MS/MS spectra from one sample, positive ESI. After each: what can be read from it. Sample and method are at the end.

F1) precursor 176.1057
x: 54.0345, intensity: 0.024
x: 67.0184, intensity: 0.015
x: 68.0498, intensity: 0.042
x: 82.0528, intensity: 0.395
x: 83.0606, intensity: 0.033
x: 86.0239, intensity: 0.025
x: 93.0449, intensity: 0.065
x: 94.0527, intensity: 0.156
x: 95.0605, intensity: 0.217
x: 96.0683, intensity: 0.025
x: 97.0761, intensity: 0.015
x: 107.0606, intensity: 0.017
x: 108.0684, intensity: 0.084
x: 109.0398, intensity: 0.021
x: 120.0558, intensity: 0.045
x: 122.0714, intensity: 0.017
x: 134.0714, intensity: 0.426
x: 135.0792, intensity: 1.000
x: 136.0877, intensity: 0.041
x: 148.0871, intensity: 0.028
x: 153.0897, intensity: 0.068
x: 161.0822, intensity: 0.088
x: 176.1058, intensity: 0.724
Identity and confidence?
Small ions: 134.0714 C7H8N3+. No formula scored well. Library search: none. It comes off at 410 s.

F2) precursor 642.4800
x: 55.0549, intensity: 0.165, assignment: C4H7+
x: 57.0341, intensity: 0.285, assignment: C3H5O+
x: 57.0705, intensity: 0.408, assignment: C4H9+
x: 59.0496, intensity: 0.798, assignment: C3H7O+
x: 67.0547, intensity: 0.085, assignment: C5H7+
x: 69.0704, intensity: 0.193, assignment: C5H9+
x: 71.0861, intensity: 0.358, assignment: C5H11+
x: 73.0287, intensity: 0.611, assignment: C3H5O2+
x: 81.0701, intensity: 0.239, assignment: C6H9+
x: 83.0859, intensity: 0.173, assignment: C6H11+
x: 85.1013, intensity: 0.197, assignment: C6H13+
x: 87.0442, intensity: 0.969, assignment: C4H7O2+
x: 89.0599, intensity: 0.400, assignment: C4H9O2+
x: 95.0855, intensity: 0.181, assignment: C7H11+
x: 97.1012, intensity: 0.370, assignment: C7H13+
x: 107.0857, intensity: 0.221, assignment: C8H11+
x: 109.1011, intensity: 0.086, assignment: C8H13+
x: 117.0912, intensity: 0.211, assignment: C6H13O2+
x: 125.0961, intensity: 0.619
x: 133.0861, intensity: 0.208
x: 135.1173, intensity: 0.090, assignment: C10H15+
x: 153.0910, intensity: 0.275, assignment: C9H13O2+
x: 189.1120, intensity: 0.551, assignment: C9H17O4+
x: 227.1279, intensity: 0.692, assignment: C12H19O4+
x: 369.2278, intensity: 1.000
x: 447.3470, intensity: 0.160
x: 457.1938, intensity: 0.090
x: 625.4738, intensity: 0.346
What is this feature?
Best ion formula, uncertain: C32H68NO11+. This scan alone may not settle the call. It comes off at 411 s.

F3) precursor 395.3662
x: 57.0340, intensity: 0.234
x: 57.0704, intensity: 0.310, assignment: C4H9+
x: 69.0703, intensity: 0.315, assignment: C5H9+
x: 71.0860, intensity: 0.489, assignment: C5H11+
x: 81.0701, intensity: 0.711, assignment: C6H9+
x: 83.0857, intensity: 0.206, assignment: C6H11+
x: 85.1013, intensity: 0.321, assignment: C6H13+
x: 89.0599, intensity: 0.351
x: 91.0544, intensity: 0.118, assignment: C7H7+
x: 95.0856, intensity: 0.685, assignment: C7H11+
x: 97.1011, intensity: 0.219, assignment: C7H13+
x: 105.0700, intensity: 0.233, assignment: C8H9+
x: 107.0857, intensity: 0.276, assignment: C8H11+
x: 109.1012, intensity: 0.350, assignment: C8H13+
x: 111.1170, intensity: 0.117, assignment: C8H15+
x: 121.1015, intensity: 0.209
x: 123.1166, intensity: 0.124, assignment: C9H15+
x: 131.0858, intensity: 0.275, assignment: C10H11+
x: 133.0863, intensity: 0.131
x: 133.1012, intensity: 0.540
x: 145.1010, intensity: 0.696, assignment: C11H13+
x: 147.1174, intensity: 0.458, assignment: C11H15+
x: 159.1171, intensity: 0.835, assignment: C12H15+
x: 173.1328, intensity: 0.240, assignment: C13H17+
x: 185.1325, intensity: 0.118, assignment: C14H17+
x: 187.1485, intensity: 0.207, assignment: C14H19+
x: 213.1631, intensity: 0.202, assignment: C16H21+
x: 395.3680, intensity: 1.000, assignment: C29H47+ precursor
What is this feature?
C29H47+; most likely C29H50O2 as [M+H-2H2O]+. No structure assigned. It comes off at 411 s.

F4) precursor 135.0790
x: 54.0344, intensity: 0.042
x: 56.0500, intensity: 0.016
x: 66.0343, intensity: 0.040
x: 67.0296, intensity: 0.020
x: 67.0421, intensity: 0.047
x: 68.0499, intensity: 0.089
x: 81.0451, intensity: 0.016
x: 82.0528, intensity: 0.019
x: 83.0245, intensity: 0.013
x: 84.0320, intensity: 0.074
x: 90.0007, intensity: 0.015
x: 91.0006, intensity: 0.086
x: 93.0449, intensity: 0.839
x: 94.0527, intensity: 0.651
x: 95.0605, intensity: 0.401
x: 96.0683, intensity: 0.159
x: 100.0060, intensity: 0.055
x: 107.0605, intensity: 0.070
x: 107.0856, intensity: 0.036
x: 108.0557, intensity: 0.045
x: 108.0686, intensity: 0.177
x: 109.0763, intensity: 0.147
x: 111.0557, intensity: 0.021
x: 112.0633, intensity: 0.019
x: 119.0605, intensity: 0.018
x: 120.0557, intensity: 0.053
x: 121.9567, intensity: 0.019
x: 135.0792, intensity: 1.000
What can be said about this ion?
Losses from the precursor: HCN to 108.0686. Small ions: 120.0557 C6H6N3+, 108.0557 C5H6N3+, 107.0605 C6H7N2+, 95.0605 C5H7N2+, 93.0449 C5H5N2+, 68.0499 C4H6N+. No formula scored well. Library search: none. It comes off at 411 s.

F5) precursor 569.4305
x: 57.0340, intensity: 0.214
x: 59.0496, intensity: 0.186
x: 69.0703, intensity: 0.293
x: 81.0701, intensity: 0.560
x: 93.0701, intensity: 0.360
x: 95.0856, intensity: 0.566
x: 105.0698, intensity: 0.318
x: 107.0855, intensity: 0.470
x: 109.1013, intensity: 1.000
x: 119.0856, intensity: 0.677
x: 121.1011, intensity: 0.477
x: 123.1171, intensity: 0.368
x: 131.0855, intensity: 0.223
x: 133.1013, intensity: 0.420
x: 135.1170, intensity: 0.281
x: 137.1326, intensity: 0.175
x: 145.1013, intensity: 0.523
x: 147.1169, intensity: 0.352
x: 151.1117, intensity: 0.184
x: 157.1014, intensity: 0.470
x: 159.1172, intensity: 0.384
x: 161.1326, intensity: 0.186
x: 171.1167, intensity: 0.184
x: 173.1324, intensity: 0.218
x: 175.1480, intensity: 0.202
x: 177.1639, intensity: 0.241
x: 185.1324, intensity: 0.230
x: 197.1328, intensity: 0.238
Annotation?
Small ions: 173.1324 C13H17+, 171.1167 C13H15+, 161.1326 C12H17+, 159.1172 C12H15+, 157.1014 C12H13+, 147.1169 C11H15+, 145.1013 C11H13+, 137.1326 C10H17+, 135.1170 C10H15+, 131.0855 C10H11+, 123.1171 C9H15+, 119.0856 C9H11+, 109.1013 C8H13+, 107.0855 C8H11+, 105.0698 C8H9+, 95.0856 C7H11+, 93.0701 C7H9+, 81.0701 C6H9+, 69.0703 C5H9+, 59.0496 C3H7O+, 57.0340 C3H5O+. Formula candidates: C35H57N2O4+ (100% of fragment height). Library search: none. It comes off at 412 s.

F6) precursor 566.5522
x: 57.0703, intensity: 0.346, assignment: C4H9+
x: 59.0497, intensity: 0.608, assignment: C3H7O+
x: 67.0546, intensity: 0.255, assignment: C5H7+
x: 69.0703, intensity: 0.462, assignment: C5H9+
x: 71.0859, intensity: 0.453, assignment: C5H11+
x: 81.0700, intensity: 0.690, assignment: C6H9+
x: 83.0857, intensity: 0.426, assignment: C6H11+
x: 95.0856, intensity: 0.565, assignment: C7H11+
x: 97.1011, intensity: 0.439, assignment: C7H13+
x: 107.0855, intensity: 0.251, assignment: C8H11+
x: 109.1011, intensity: 0.453, assignment: C8H13+
x: 111.1169, intensity: 0.285, assignment: C8H15+
x: 119.0856, intensity: 0.264, assignment: C9H11+
x: 121.1012, intensity: 0.340
x: 123.1168, intensity: 0.374, assignment: C9H15+
x: 133.1012, intensity: 0.304
x: 141.1272, intensity: 0.391, assignment: C9H17O+
x: 147.1170, intensity: 0.195, assignment: C11H15+
x: 245.2264, intensity: 0.211, assignment: C18H29+
x: 263.2363, intensity: 0.247, assignment: C18H31O+
x: 281.2943, intensity: 0.267
x: 282.2781, intensity: 1.000, assignment: C18H36NO+
x: 283.2833, intensity: 0.238
x: 299.2576, intensity: 0.757, assignment: C18H35O3+
x: 299.3055, intensity: 0.205
x: 309.3250, intensity: 0.300
x: 310.3086, intensity: 0.879
x: 311.3130, intensity: 0.332
Best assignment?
A weak lead: Cer 36:1;O2, C36H71NO3, [M+H]+. This scan alone may not settle the call. It comes off at 413 s.

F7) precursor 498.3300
x: 59.0497, intensity: 0.140, assignment: C3H7O+
x: 70.0655, intensity: 0.655
x: 71.0687, intensity: 0.037
x: 87.0443, intensity: 1.000, assignment: C4H7O2+
x: 112.0871, intensity: 0.414
x: 113.0904, intensity: 0.039
x: 117.0910, intensity: 0.010
x: 203.1286, intensity: 0.015
x: 386.3772, intensity: 0.027
What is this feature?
Best ion formula, uncertain: C23H48NO10+. This scan alone may not settle the call. It comes off at 413 s.

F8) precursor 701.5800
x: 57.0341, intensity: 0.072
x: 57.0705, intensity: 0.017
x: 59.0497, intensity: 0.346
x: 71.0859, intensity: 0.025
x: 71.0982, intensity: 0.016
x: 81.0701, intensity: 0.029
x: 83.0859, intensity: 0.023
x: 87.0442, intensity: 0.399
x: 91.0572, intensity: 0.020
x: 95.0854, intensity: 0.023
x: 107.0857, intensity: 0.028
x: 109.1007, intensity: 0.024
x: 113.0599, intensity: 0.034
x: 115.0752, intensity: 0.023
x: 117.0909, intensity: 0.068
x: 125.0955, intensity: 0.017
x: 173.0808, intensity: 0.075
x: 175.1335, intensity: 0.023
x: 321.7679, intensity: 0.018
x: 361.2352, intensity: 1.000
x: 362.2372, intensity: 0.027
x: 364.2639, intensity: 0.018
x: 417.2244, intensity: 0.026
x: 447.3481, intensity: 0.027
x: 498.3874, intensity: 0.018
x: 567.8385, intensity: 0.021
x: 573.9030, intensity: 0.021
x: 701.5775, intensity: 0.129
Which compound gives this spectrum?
Small ions: 87.0442 C4H7O2+, 59.0497 C3H7O+, 57.0341 C3H5O+. No formula scored well. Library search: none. It comes off at 414 s.

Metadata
Species: Homo sapiens
Acquired on: Q Exactive
Study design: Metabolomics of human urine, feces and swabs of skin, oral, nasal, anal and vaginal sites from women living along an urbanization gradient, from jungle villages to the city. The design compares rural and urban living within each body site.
This injection: method: C18 positive ESI, Q Exactive; material: anal region; clinical group: healthy; extract: ethanol-water (9:1)
Project: Amerindians UrbanizationGradient
